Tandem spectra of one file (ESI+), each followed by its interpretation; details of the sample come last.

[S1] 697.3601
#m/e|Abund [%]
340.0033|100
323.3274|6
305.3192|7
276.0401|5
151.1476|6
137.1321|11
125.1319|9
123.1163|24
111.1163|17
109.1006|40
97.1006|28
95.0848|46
Fragments with one fitting formula: 151.1476 C11H19+, 137.1321 C10H17+, 125.1319 C9H17+, 123.1163 C9H15+, 111.1163 C8H15+, 109.1006 C8H13+, 97.1006 C7H13+, 95.0848 C7H11+. Retention 59.4 min.

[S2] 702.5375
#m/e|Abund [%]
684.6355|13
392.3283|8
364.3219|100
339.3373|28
The ion is C39H77NO7P+. This scan alone may not settle the call. Retention 58.6 min.

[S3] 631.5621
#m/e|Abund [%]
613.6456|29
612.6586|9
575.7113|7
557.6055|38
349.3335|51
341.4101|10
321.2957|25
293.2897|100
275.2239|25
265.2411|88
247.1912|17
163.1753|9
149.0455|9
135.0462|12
Ion formula probably C41H75O4+. This scan alone may not settle the call. Retention 59.3 min.

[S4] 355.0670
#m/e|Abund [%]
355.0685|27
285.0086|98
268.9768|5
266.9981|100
Reads as siloxane background ion. Retention 58.9 min.

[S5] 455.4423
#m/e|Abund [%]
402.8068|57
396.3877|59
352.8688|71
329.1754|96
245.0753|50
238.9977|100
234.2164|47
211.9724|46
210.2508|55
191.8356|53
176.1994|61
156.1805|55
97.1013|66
Ion formula probably C29H59O3+. This scan alone may not settle the call. Retention 59.9 min.

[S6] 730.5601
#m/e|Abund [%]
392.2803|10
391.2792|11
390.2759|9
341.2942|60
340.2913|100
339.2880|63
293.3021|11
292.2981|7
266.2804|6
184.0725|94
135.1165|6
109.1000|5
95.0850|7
Ion formula probably C41H79NO7P+. What was isolated is the M+2 isotope of that ion. Retention 58.0 min.

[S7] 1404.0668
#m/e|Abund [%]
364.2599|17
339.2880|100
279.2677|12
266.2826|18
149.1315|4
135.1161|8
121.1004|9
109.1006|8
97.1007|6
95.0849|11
Likely the lipid PE O-34:2 (C39H76NO7P, [2M+H]+). Another ion of the same compound would help confirm this. Retention 57.7 min.
Peak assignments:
95.0849 C7H11+
97.1007 C7H13+
109.1006 C8H13+
121.1004 C9H13+
135.1161 C10H15+
149.1315 C11H17+
266.2826 C18H36N+
279.2677 C19H35O+
339.2880 C21H39O3+
364.2599 C18H39NO4P+

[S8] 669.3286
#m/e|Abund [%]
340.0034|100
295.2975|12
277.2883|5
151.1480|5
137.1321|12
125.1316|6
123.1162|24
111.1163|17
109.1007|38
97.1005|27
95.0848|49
Fragments with one fitting formula: 151.1480 C11H19+, 137.1321 C10H17+, 125.1316 C9H17+, 123.1162 C9H15+, 111.1163 C8H15+, 109.1007 C8H13+, 97.1005 C7H13+, 95.0848 C7H11+. Retention 56.6 min.

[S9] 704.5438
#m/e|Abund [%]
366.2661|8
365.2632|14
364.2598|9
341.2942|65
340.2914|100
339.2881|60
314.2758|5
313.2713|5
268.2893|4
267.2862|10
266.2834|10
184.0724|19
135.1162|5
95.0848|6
Ion formula probably C39H77NO7P+. What was isolated is the M+2 isotope of that ion. Retention 57.7 min.

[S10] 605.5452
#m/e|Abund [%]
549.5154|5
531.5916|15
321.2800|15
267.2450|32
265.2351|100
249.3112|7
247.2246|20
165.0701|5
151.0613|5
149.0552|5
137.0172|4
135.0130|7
The ion is C39H73O4+. This scan alone may not settle the call. Retention 59.0 min.

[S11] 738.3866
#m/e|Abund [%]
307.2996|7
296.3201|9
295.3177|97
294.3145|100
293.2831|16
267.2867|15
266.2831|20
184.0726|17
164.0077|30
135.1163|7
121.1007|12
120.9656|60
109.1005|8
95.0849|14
Fragments with one fitting formula: 135.1163 C10H15+, 121.1007 C9H13+, 109.1005 C8H13+, 95.0849 C7H11+. Retention 59.5 min.

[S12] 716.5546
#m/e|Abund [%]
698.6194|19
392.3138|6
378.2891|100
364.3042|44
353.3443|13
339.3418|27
The ion is C40H79NO7P+. This scan alone may not settle the call. Retention 59.1 min.

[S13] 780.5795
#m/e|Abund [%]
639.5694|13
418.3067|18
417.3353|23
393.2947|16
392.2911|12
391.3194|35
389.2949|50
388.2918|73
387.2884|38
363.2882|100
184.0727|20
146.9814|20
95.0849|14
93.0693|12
Fragments with one fitting formula: 95.0849 C7H11+, 93.0693 C7H9+. Retention 59.5 min.

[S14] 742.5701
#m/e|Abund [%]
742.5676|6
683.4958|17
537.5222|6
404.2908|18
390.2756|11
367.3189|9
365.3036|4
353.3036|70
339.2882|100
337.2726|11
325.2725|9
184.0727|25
Ion formula probably C42H81NO7P+. Retention 59.5 min.
Peak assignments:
184.0727 C5H15NO4P+
325.2725 C20H37O3+
337.2726 C21H37O3+
339.2882 C21H39O3+
353.3036 C22H41O3+
365.3036 C23H41O3+
367.3189 C23H43O3+
390.2756 C20H41NO4P+
404.2908 C21H43NO4P+
537.5222 C35H69O3+
683.4958 C39H72O7P+
742.5676 precursor

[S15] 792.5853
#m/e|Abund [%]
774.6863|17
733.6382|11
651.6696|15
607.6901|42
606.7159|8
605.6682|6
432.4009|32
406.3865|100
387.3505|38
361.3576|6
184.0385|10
Ion formula probably C46H83NO7P+. This scan alone may not settle the call. Some main peaks are unassigned, so the spectrum may be mixed. Retention 60.1 min.

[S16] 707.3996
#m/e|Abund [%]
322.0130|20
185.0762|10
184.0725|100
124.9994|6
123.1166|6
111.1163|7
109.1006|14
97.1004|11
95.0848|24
Fragments with one fitting formula: 123.1166 C9H15+, 111.1163 C8H15+, 109.1006 C8H13+, 97.1004 C7H13+, 95.0848 C7H11+. Retention 58.5 min.

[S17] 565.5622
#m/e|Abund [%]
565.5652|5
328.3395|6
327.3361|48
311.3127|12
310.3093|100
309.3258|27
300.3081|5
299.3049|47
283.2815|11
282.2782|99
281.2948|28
[M+H]+ of C36H72N2O2; probably N-[2-(hexadecanoylamino)ethyl]octadecanamide, CCCCCCCCCCCCCCCCCC(=O)NCCNC(=O)CCCCCCCCCCCCCCC or a near isomer. Likely class: Fatty Acyls. Retention 60.2 min.
Chance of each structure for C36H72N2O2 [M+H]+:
0.73 N-[2-(hexadecanoylamino)ethyl]octadecanamide, CCCCCCCCCCCCCCCCCC(=O)NCCNC(=O)CCCCCCCCCCCCCCC
0.27 other
Peak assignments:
281.2948 C18H37N2+
282.2782 C18H36NO+
299.3049 C18H39N2O+
309.3258 C20H41N2+
310.3093 C20H40NO+
327.3361 C20H43N2O+
565.5652 precursor

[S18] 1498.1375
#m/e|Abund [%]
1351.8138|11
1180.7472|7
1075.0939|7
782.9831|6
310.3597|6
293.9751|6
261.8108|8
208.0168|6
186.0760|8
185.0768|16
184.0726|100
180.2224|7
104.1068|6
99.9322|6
Ion formula probably C82H164NO17P2+. What was isolated is the M+1 isotope of that ion. Retention 57.5 min.

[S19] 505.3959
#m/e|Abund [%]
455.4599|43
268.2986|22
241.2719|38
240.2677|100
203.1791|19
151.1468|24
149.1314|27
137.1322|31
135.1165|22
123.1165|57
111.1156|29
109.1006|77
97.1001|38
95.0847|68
Ion formula probably C30H53N2O4+. This scan alone may not settle the call. Retention 60.1 min.
Peak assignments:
95.0847 C7H11+
97.1001 C7H13+
109.1006 C8H13+
111.1156 C8H15+
123.1165 C9H15+
135.1165 C10H15+
137.1322 C10H17+
149.1314 C11H17+
151.1468 C11H19+
203.1791 C15H23+
240.2677 C16H34N+
268.2986 C18H38N+

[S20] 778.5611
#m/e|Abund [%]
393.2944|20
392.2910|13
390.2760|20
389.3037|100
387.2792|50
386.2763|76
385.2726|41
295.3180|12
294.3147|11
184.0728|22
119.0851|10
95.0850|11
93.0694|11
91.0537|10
Fragments with one fitting formula: 119.0851 C9H11+, 95.0850 C7H11+, 93.0694 C7H9+, 91.0537 C7H7+. Retention 57.6 min.

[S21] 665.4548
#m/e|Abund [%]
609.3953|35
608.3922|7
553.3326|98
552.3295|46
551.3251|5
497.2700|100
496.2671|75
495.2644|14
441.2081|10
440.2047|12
Ion formula probably C42H64O4P+. What was isolated is the M+2 isotope of that ion. Retention 58.8 min.

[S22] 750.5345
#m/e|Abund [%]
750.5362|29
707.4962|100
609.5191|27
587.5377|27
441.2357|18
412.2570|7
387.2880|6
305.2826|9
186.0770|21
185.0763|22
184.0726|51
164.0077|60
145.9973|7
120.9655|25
The ion is C41H78NNaO7P+. Likely class: Glycerophospholipids. This scan alone may not settle the call. Retention 58.1 min.
Peak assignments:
145.9973 C2H6NNaO3P+
164.0077 C2H8NNaO4P+
305.2826 C21H37O+
387.2880 C25H39O3+
412.2570 C20H40NNaO4P+
441.2357 C21H39NaO6P+
587.5377 C39H71O3+
609.5191 C39H70NaO3+
707.4962 C39H73NaO7P+
750.5362 precursor

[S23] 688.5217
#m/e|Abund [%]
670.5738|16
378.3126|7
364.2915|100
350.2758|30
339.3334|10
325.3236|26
The ion is C38H75NO7P+. This scan alone may not settle the call. Retention 56.4 min.

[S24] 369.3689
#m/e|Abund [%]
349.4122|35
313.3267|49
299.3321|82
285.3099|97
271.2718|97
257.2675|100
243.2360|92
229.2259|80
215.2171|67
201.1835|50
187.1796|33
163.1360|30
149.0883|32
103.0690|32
Ion formula probably C24H49O2+. This scan alone may not settle the call. Some main peaks are unassigned, so the spectrum may be mixed. Retention 58.1 min.

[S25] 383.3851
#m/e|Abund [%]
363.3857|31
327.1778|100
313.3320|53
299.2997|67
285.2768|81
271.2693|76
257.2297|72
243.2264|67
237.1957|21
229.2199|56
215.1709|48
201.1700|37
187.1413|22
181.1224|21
Ion formula probably C25H51O2+. This scan alone may not settle the call. Some main peaks are unassigned, so the spectrum may be mixed. Retention 59.8 min.

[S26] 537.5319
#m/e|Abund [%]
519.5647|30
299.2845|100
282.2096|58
The ion is C34H69N2O2+. This scan alone may not settle the call. Retention 57.4 min.

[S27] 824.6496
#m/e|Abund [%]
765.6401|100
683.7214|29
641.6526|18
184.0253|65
The ion is C48H91NO7P+. This scan alone may not settle the call. Retention 60.2 min.

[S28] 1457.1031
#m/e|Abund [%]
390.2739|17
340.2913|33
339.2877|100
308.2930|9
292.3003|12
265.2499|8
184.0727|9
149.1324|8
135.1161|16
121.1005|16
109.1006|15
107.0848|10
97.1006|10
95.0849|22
Fragments with one fitting formula: 149.1324 C11H17+, 135.1161 C10H15+, 121.1005 C9H13+, 109.1006 C8H13+, 107.0848 C8H11+, 97.1006 C7H13+, 95.0849 C7H11+. Retention 58.1 min.

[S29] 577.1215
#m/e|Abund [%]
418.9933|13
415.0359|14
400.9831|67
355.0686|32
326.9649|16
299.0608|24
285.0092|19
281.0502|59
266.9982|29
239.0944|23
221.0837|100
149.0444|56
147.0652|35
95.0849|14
Fragments with one fitting formula: 95.0849 C7H11+. Retention 58.8 min.

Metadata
Source: Homo sapiens
MS platform: LTQ Orbitrap Velos
Sample metadata: treatment: icMERS-CoV infection; material: Calu-3 2B4 cells; method: lipidomics, positive mode; time: 3 hours
Study: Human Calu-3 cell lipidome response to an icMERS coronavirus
